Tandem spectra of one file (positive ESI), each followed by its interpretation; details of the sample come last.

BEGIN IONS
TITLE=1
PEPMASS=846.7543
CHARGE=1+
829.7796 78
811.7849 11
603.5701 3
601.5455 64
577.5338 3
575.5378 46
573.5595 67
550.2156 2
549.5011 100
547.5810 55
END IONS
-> Best ion formula, uncertain: C53H100NO6+. Elutes at 27.2 min.

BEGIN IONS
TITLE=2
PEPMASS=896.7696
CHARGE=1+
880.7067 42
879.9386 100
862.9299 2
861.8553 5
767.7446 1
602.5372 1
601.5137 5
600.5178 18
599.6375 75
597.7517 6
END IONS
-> Best ion formula, uncertain: C57H102NO6+. Some main peaks are unassigned, so the spectrum may be mixed. Elutes at 26.8 min.

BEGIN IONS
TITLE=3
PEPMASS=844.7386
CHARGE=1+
827.7409 67 C53H97NO5+•
809.7326 6
599.5095 12
577.5594 32
575.5315 5
571.4931 24 C34H67O6+
551.5169 12 C39H67O+
545.4692 4
523.4886 100 C37H63O+
287.2254 5
END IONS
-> Ion formula C53H98NO6+; adduct and structure open. Class: Glycerolipids. A better scan would help confirm this. Estimated probability 0.95. Elutes at 27.1 min.

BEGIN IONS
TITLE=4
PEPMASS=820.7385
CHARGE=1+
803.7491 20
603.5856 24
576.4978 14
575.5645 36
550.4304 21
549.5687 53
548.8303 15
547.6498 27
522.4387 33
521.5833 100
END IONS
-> Ion formula C51H98NO6+; adduct and structure open. A better scan would help confirm this. Elutes at 27.1 min.

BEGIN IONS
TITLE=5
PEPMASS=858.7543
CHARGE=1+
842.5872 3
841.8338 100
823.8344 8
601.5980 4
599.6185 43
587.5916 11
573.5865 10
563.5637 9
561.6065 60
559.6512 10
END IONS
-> Ion formula C54H100NO6+; adduct and structure open. A better scan would help confirm this. Elutes at 27.0 min.

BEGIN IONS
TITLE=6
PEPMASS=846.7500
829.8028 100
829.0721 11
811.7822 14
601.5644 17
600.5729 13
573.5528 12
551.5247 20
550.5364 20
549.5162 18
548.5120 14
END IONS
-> Best ion formula, uncertain: C53H100NO6+. A better scan would help confirm this. Some main peaks are unassigned, so the spectrum may be mixed. Elutes at 26.9 min.

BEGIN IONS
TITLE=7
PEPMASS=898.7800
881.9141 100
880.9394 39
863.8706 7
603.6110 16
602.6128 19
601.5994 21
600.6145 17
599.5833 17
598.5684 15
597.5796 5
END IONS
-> Ion formula C57H102NO6+; adduct and structure open. What was isolated is the M+2 isotope of that ion. Elutes at 27.0 min.

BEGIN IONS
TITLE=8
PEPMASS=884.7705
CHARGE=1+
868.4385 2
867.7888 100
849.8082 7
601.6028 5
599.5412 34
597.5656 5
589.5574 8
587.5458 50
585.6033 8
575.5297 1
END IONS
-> Best ion formula, uncertain: C56H102NO6+. Some main peaks are unassigned, so the spectrum may be mixed. Elutes at 27.1 min.

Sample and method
Organism or sample type: Homo sapiens
Mass spectrometer: LTQ Velos ETD
Method: LC-MS/MS lipidomics, positive mode
Material: blood plasma
Title: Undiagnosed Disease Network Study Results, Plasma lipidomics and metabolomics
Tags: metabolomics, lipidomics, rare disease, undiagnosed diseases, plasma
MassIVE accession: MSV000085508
